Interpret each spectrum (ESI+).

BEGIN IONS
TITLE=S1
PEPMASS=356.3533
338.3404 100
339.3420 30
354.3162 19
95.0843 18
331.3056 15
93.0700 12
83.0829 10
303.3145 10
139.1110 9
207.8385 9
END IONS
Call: Ion C22H46NO2+, likely [M+H]+ of C22H45NO2; structure open. Estimated probability 0.78. Retention time: 424 s.
Fragment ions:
m/z 93.0700 C7H9+
m/z 139.1110 C9H15O+
m/z 338.3404 C22H44NO+ loss of H2O

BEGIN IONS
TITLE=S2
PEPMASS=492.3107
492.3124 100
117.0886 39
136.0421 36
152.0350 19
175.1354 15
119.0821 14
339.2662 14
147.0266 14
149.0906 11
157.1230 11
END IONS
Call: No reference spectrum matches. No confident formula. Low-mass fragments fit 157.1230 C9H17O2+. Retention time: 457 s.

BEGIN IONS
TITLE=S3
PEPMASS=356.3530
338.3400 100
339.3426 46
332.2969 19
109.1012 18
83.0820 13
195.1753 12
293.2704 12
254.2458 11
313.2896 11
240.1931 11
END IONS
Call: Ion C22H46NO2+, likely [M+H]+ of C22H45NO2; structure open. Retention time: 423 s.

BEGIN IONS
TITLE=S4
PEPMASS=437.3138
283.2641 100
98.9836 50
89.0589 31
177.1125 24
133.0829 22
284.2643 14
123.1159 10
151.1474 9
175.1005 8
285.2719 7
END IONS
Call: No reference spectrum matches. No confident formula. Low-mass fragments fit 151.1474 C11H19+, 123.1159 C9H15+, 89.0589 C4H9O2+. Retention time: 441 s.

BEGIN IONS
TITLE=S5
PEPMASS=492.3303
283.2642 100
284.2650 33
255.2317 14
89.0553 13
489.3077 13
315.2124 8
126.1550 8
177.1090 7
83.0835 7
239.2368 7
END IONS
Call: Ion formula probably C28H46NO6+. This scan alone may not settle the call. Estimated probability 0.70. Retention time: 439 s.
Fragment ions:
m/z 239.2368 C16H31O+
m/z 255.2317 C16H31O2+
m/z 283.2642 C18H35O2+

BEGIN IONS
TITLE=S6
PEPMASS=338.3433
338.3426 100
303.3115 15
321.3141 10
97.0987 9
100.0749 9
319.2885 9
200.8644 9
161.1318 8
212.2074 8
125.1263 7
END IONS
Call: Ion formula probably C22H44NO+. This scan alone may not settle the call. Retention time: 458 s.

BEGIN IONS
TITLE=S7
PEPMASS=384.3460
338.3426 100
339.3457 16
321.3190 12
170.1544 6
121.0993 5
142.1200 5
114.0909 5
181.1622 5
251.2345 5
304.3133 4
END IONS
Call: Ion C23H46NO3+, likely [M+H]+ of C23H45NO3; structure open. Estimated probability 0.80. Retention time: 461 s.
Fragment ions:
m/z 114.0909 C6H12NO+
m/z 170.1544 C10H20NO+
m/z 338.3426 C22H44NO+ loss of CH2O2

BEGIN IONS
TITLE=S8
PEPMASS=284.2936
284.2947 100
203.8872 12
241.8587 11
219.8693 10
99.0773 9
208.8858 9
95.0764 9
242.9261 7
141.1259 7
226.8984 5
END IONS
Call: Ion formula probably C18H38NO+. This scan alone may not settle the call. Retention time: 459 s.

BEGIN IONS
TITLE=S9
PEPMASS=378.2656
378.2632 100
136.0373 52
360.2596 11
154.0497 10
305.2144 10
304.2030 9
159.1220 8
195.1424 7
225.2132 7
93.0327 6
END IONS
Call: The ion is C22H36NO4+. This scan alone may not settle the call. Retention time: 423 s.

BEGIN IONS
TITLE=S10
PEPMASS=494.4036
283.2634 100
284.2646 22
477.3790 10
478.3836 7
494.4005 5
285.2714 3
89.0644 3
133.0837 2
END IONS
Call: The ion is C26H56NO7+. Some main peaks are unassigned, so the spectrum may be mixed. Retention time: 453 s.

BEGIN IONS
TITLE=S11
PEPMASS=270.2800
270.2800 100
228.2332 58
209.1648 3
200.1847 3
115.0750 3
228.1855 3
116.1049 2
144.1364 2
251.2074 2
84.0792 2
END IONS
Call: Ion C17H36NO+, likely [M+H]+ of C17H35NO; structure open. Estimated probability 0.86. Retention time: 435 s.
Fragment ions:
m/z 228.2332 C14H30NO+ loss of C3H6
m/z 270.2800 C17H36NO+ (precursor)
Chance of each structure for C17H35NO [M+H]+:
N-propyltetradecanamide, CCCCCCCCCCCCCC(=O)NCCC: 10%
N-dodecylpentanamide, CCCCCCCCCCCCNC(=O)CCCC: 5%
N-(propan-2-yl)tetradecanamide, CCCCCCCCCCCCCC(=O)NC(C)C: 4%
other: 81%

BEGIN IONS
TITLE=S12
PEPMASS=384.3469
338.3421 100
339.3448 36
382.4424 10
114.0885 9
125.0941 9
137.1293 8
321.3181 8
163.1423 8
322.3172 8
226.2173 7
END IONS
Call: Ion C23H46NO3+, likely [M+H]+ of C23H45NO3; structure open. Estimated probability 0.77. Retention time: 459 s.
Fragment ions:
m/z 226.2173 C14H28NO+
m/z 338.3421 C22H44NO+ loss of CH2O2

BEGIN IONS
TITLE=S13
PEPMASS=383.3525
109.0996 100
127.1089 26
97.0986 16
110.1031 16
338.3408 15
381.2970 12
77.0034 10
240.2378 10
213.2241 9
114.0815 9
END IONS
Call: The ion is C24H47O3+. This scan alone may not settle the call. Some main peaks are unassigned, so the spectrum may be mixed. Retention time: 468 s.

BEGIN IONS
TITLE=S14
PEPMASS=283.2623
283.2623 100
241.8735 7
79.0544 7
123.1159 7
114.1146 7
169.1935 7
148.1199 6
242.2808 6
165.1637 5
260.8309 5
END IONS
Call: The ion is C18H35O2+. This scan alone may not settle the call. Retention time: 446 s.

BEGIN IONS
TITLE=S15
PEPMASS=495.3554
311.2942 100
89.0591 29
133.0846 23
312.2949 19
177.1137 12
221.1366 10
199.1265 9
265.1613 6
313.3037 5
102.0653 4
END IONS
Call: Ion formula probably C24H52N2O6P+. This scan alone may not settle the call. Estimated probability 0.71. Retention time: 471 s.
Fragment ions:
m/z 311.2942 C20H39O2+

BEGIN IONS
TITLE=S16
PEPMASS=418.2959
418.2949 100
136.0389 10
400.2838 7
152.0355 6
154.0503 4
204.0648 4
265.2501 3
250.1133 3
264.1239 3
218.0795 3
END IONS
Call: Ion formula probably C25H40NO4+. Estimated probability 0.87. Retention time: 451 s.
Fragment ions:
m/z 136.0389 C7H6NO2+
m/z 154.0503 C7H8NO3+
m/z 204.0648 C11H10NO3+
m/z 218.0795 C12H12NO3+
m/z 264.1239 C14H18NO4+
m/z 400.2838 C25H38NO3+ loss of H2O
m/z 418.2949 C25H40NO4+ (precursor)

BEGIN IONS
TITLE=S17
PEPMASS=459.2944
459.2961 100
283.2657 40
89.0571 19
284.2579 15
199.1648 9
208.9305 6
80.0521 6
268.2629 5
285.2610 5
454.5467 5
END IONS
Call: Ion formula probably C24H43O8+. This scan alone may not settle the call. Retention time: 441 s.

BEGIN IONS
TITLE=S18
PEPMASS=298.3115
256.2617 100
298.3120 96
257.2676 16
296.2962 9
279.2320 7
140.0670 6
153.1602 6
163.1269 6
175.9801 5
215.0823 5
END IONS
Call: Ion C19H40NO+, likely [M+H]+ of C19H39NO; structure open. This scan alone may not settle the call. Estimated probability 0.74. Retention time: 470 s.
Fragment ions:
m/z 256.2617 C16H34NO+ loss of C3H6
m/z 298.3120 C19H40NO+ (precursor)
Chance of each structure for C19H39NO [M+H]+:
Hexadecanoic acid propylamide, CCCCCCCCCCCCCCCC(=O)NCCC: 22%
Palmitoylisopropylamide, CCCCCCCCCCCCCCCC(=O)NC(C)C: 4%
other: 74%

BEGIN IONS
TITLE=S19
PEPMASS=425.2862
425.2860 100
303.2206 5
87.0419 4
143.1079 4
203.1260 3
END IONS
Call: Ion formula probably C22H42NaO6+. This scan alone may not settle the call. Retention time: 448 s.

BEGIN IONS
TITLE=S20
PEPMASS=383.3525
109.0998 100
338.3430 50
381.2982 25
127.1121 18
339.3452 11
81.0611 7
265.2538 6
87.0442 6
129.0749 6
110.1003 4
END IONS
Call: The ion is C24H47O3+. This scan alone may not settle the call. Retention time: 466 s.

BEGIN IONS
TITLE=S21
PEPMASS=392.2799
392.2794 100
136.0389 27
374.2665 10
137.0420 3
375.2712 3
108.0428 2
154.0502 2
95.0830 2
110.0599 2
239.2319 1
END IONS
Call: [M+H]+ of C23H37NO4; probably 5-(hexadecanoylamino)-2-hydroxybenzoic acid, CCCCCCCCCCCCCCCC(=O)Nc1ccc(O)c(C(=O)O)c1 or a near isomer. Class: Benzene and substituted derivatives. Estimated probability 0.73. Retention time: 443 s.
Fragment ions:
m/z 110.0599 C6H8NO+
m/z 136.0389 C7H6NO2+
m/z 154.0502 C7H8NO3+
m/z 374.2665 C23H36NO3+ loss of H2O
m/z 392.2794 C23H38NO4+ (precursor)
Chance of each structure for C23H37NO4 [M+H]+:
5-(hexadecanoylamino)-2-hydroxybenzoic acid, CCCCCCCCCCCCCCCC(=O)Nc1ccc(O)c(C(=O)O)c1: 73%
other: 27%

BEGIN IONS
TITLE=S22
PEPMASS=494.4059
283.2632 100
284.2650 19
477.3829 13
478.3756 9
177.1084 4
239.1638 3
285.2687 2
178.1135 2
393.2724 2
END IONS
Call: The ion is C26H56NO7+. Some main peaks are unassigned, so the spectrum may be mixed. Retention time: 452 s.

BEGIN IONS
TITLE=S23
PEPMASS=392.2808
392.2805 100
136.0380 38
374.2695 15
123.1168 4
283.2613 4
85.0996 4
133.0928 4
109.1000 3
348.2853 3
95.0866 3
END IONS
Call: Ion C23H38NO4+, likely [M+H]+ of C23H37NO4; structure open. Estimated probability 0.79. Retention time: 442 s.
Fragment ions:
m/z 109.1000 C8H13+
m/z 123.1168 C9H15+
m/z 136.0380 C7H6NO2+
m/z 283.2613 C18H35O2+
m/z 374.2695 C23H36NO3+ loss of H2O
m/z 392.2805 C23H38NO4+ (precursor)
Chance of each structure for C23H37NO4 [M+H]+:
5-(hexadecanoylamino)-2-hydroxybenzoic acid, CCCCCCCCCCCCCCCC(=O)Nc1ccc(O)c(C(=O)O)c1: 13%
4-(hexadecanoylamino)-2-hydroxybenzoic acid, CCCCCCCCCCCCCCCC(=O)Nc1ccc(C(=O)O)c(O)c1: 4%
other: 83%

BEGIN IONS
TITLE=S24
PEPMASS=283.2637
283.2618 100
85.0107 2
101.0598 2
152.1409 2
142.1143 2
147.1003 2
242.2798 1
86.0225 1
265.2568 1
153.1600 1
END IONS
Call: Ion formula probably C18H35O2+. Possibly formed in the source. Retention time: 448 s.

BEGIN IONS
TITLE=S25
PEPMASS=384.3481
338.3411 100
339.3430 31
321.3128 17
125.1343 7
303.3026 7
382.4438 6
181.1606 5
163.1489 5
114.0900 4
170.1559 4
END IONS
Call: The ion is C23H46NO3+. This scan alone may not settle the call. Estimated probability 0.98. Retention time: 460 s.
Fragment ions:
m/z 303.3026 C22H39+ loss of CH7NO3
m/z 321.3128 C22H41O+ loss of CH5NO2
m/z 338.3411 C22H44NO+ loss of CH2O2

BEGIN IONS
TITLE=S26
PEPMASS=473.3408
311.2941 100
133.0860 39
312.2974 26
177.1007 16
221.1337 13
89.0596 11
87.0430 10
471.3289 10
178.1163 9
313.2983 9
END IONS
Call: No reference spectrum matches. No confident formula. Low-mass fragments fit 133.0860 C6H13O3+, 89.0596 C4H9O2+, 87.0430 C4H7O2+. Retention time: 472 s.

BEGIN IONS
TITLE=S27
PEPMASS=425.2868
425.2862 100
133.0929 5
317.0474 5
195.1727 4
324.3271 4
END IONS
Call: Ion formula probably C22H42NaO6+. This scan alone may not settle the call. Retention time: 448 s.

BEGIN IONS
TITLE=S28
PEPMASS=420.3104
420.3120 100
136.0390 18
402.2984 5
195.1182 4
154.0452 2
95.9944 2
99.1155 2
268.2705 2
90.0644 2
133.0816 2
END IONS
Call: Ion C25H42NO4+, likely [M+H]+ of C25H41NO4; structure open. This scan alone may not settle the call. Estimated probability 0.77. Retention time: 474 s.
Fragment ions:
m/z 136.0390 C7H6NO2+
m/z 402.2984 C25H40NO3+ loss of H2O
m/z 420.3120 C25H42NO4+ (precursor)

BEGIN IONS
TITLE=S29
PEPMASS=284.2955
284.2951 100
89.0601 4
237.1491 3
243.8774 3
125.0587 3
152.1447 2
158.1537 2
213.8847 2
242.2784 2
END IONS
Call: Ion formula probably C18H38NO+. This scan alone may not settle the call. Retention time: 457 s.

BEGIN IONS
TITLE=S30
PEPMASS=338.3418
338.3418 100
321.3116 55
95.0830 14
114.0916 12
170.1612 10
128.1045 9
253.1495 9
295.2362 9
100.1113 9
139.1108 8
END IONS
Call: Ion C22H44NO+, likely [M+H]+ of C22H43NO; structure open. Retention time: 423 s.

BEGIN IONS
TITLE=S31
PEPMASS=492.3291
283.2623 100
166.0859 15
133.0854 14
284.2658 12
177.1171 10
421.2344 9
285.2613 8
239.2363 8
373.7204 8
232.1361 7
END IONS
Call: Ion formula probably C28H46NO6+. This scan alone may not settle the call. Estimated probability 0.71. Retention time: 437 s.
Fragment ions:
m/z 166.0859 C9H12NO2+
m/z 239.2363 C16H31O+
m/z 283.2623 C18H35O2+

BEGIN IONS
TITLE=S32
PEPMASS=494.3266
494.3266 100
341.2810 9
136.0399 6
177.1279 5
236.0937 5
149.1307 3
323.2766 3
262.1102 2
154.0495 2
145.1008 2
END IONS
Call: Ion formula probably C31H44NO4+. Estimated probability 0.57. Retention time: 469 s.
Fragment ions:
m/z 136.0399 C7H6NO2+
m/z 145.1008 C11H13+
m/z 154.0495 C7H8NO3+
m/z 177.1279 C12H17O+
m/z 341.2810 C24H37O+
m/z 494.3266 C31H44NO4+ (precursor)

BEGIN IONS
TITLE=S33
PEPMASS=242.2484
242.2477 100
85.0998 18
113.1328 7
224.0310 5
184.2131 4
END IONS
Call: The ion is C15H32NO+. This scan alone may not settle the call. Retention time: 456 s.

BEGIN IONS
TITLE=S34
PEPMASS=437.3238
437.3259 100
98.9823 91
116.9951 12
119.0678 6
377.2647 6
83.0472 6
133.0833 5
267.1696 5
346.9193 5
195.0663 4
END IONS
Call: Ion formula probably C24H46NaO5+. This ion alone may not settle the call. Retention time: 461 s.

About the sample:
Species: Homo sapiens
MS platform: maXis
Study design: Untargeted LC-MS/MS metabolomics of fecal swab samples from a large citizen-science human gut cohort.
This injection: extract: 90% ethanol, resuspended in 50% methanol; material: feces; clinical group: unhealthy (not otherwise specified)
Dataset: AmericanGut3K dataset
Keywords: Fecal
